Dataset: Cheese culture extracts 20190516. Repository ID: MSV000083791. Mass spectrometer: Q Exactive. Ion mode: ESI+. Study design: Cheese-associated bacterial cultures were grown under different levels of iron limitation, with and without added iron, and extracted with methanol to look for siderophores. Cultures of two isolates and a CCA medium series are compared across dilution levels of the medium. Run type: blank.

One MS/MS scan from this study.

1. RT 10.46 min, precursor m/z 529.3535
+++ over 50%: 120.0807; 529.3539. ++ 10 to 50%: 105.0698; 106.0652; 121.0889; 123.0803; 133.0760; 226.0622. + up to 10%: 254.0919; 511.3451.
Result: Formula candidates: C33H45N4O2+, score 0.43.
